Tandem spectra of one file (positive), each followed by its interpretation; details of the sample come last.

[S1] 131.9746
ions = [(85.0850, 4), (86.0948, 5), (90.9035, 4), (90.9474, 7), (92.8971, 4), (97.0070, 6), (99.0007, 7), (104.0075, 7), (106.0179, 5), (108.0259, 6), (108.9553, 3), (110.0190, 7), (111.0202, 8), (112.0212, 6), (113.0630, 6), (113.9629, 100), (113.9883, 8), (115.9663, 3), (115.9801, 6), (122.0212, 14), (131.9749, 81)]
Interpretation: Reads as iron adduct ion (FeC2H6NO2+). (p = 0.97). Eluted at 886 s.

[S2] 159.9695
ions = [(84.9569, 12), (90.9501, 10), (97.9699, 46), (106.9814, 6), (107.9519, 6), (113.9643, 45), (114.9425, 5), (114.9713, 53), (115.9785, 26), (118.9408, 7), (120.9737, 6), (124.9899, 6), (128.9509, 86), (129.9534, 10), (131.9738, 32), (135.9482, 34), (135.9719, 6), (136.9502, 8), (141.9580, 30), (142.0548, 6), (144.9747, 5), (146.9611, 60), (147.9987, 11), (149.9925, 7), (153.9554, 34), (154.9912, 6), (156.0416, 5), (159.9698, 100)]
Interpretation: Reads as inorganic or metal-containing ion. (p = 0.80). Eluted at 886 s.

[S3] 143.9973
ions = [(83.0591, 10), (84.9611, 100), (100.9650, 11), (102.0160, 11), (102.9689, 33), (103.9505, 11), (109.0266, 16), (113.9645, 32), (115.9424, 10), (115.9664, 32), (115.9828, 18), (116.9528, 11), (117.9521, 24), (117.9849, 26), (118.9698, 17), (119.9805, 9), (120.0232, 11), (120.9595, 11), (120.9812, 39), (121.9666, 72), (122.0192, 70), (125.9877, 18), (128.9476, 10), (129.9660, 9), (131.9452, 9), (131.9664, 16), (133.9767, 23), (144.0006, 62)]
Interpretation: Reads as inorganic or metal-containing ion. (p = 0.65). Eluted at 886 s.

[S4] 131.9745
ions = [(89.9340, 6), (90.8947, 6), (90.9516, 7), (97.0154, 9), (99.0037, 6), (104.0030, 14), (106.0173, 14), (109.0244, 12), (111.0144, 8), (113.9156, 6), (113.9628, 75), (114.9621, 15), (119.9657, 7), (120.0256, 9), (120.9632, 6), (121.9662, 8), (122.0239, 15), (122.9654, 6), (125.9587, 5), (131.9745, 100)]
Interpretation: Reads as iron adduct ion (FeC2H6NO2+). A better scan would help confirm this. (p = 0.95). Eluted at 887 s.

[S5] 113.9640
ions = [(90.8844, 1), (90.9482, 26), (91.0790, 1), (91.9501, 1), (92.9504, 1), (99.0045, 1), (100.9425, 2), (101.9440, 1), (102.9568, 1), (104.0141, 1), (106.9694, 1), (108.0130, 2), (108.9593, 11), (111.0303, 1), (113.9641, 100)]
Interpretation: Reads as inorganic or metal-containing ion. (p = 0.80). Eluted at 887 s.

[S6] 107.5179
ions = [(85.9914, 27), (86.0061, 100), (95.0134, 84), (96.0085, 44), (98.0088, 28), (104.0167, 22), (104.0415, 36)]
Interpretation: No confident match or formula. Eluted at 887 s.

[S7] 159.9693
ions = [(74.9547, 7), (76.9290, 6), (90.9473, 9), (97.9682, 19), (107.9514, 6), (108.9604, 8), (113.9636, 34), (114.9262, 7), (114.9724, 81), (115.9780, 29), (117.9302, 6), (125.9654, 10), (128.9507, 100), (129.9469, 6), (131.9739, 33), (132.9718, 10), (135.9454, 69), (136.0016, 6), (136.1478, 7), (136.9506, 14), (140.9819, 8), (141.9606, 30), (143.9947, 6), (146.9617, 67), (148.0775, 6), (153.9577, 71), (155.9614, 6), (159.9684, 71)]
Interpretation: Reads as inorganic or metal-containing ion. (p = 0.80). Eluted at 888 s.

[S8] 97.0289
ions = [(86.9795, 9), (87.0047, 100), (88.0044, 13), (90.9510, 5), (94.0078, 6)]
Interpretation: Best ion formula, uncertain: C5H5O2+. A better scan would help confirm this. Much of the strong signal is not assigned to this ion. Eluted at 888 s.

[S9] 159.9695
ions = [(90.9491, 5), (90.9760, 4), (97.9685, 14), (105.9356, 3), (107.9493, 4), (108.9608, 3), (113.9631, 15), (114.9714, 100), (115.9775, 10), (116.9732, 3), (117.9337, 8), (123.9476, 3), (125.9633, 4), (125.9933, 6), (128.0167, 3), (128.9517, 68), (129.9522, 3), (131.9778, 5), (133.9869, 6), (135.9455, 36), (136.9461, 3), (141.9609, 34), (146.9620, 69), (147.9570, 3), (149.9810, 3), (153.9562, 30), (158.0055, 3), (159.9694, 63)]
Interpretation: Reads as inorganic or metal-containing ion. (p = 0.80). Eluted at 889 s.

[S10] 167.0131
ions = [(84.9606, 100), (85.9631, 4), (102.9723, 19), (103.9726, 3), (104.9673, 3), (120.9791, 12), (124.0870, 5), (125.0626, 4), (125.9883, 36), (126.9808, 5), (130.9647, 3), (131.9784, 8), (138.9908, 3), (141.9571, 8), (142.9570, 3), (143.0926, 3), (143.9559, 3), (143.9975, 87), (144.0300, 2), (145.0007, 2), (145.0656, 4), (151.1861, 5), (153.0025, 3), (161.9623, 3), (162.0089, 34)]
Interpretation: Reads as inorganic or metal-containing ion. (p = 0.80). Eluted at 890 s.

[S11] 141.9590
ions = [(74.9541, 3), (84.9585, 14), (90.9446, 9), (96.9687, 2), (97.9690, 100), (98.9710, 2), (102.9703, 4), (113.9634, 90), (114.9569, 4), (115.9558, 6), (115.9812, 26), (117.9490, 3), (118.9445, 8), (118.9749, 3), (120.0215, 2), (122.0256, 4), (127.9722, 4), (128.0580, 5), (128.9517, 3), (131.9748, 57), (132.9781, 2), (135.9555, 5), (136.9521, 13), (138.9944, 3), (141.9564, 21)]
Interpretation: Reads as inorganic or metal-containing ion. (p = 0.80). Eluted at 891 s.

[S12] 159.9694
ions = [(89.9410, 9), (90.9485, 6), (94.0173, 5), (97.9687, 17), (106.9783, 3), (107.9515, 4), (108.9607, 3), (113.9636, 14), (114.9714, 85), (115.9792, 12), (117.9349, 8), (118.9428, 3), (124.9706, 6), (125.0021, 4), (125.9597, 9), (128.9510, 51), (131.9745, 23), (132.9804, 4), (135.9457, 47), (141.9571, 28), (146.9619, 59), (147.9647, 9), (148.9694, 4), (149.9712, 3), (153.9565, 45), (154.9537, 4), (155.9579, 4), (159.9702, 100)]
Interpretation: Reads as inorganic or metal-containing ion. (p = 0.80). Eluted at 892 s.

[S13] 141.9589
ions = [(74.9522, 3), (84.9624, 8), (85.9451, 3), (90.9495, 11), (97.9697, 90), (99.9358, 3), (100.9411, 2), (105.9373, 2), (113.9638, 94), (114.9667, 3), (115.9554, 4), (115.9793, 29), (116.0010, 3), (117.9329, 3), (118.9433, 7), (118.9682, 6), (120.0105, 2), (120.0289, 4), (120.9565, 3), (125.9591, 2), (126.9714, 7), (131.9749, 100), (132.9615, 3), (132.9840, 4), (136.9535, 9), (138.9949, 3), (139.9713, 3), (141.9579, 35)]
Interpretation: Reads as inorganic or metal-containing ion. (p = 0.80). Eluted at 893 s.

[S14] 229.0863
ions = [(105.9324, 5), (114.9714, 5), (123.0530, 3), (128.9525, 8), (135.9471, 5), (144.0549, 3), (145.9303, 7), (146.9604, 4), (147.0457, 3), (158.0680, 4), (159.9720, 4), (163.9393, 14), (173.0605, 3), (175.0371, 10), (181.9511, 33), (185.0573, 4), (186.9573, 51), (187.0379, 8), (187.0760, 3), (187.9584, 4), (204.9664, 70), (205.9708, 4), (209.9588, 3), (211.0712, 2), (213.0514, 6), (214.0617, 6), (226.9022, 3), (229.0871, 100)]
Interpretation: C14H13O3+; most likely C14H12O3 as [M+H]+. No structure assigned. Much of the strong signal is not assigned to this ion. Eluted at 894 s.

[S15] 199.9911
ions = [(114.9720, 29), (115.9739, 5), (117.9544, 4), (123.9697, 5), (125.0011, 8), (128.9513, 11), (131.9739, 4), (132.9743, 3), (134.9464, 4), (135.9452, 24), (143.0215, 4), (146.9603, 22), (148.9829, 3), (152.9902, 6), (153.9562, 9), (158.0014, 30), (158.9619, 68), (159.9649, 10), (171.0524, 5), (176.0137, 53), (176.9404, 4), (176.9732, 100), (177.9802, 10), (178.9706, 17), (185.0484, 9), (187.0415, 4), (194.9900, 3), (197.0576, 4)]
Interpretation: Reads as inorganic or metal-containing ion. (p = 0.80). Eluted at 894 s.

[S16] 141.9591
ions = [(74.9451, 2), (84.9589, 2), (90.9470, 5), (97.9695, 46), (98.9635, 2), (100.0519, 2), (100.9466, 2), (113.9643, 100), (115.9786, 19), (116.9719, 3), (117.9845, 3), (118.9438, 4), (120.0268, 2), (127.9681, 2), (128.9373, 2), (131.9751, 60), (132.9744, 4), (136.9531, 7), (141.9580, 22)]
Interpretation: Reads as inorganic or metal-containing ion. (p = 0.80). Eluted at 895 s.

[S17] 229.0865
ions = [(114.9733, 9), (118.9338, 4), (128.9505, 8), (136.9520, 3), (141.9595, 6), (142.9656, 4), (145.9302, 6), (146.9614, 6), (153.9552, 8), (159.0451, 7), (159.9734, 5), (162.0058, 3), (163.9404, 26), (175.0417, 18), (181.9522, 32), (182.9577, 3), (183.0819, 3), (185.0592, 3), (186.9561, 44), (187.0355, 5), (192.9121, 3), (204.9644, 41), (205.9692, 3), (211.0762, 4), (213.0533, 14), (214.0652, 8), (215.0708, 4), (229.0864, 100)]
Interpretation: C14H13O3+; most likely C14H12O3 as [M+H]+. No structure assigned. Much of the strong signal is not assigned to this ion. Eluted at 895 s.

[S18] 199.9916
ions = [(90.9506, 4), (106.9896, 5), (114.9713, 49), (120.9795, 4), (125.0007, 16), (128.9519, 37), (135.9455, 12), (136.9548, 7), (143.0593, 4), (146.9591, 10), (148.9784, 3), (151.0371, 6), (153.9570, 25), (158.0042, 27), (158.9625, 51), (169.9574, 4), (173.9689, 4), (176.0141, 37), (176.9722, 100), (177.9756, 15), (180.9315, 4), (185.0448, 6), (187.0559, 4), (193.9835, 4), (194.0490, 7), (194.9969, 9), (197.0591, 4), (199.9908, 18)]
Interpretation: Reads as inorganic or metal-containing ion. (p = 0.80). Eluted at 895 s.

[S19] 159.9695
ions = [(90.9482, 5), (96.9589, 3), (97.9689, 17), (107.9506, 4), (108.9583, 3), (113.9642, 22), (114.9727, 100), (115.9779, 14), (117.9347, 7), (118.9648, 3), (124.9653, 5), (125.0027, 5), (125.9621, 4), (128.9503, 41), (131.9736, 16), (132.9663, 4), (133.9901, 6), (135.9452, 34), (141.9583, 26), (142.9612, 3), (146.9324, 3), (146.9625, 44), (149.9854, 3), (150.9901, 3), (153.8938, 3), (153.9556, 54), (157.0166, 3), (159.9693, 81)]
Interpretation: Reads as inorganic or metal-containing ion. (p = 0.80). Eluted at 896 s.

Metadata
Species: Citrus sinensis
Mass spectrometer: maXis 4G
Preparation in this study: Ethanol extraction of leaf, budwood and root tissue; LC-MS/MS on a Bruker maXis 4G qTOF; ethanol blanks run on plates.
Genotype: rootstock Swingle
Extract: ethanol
Strain: Valencia scion
Disease rating: 3
Material: Leaf
Setting: orchard grove
Dataset: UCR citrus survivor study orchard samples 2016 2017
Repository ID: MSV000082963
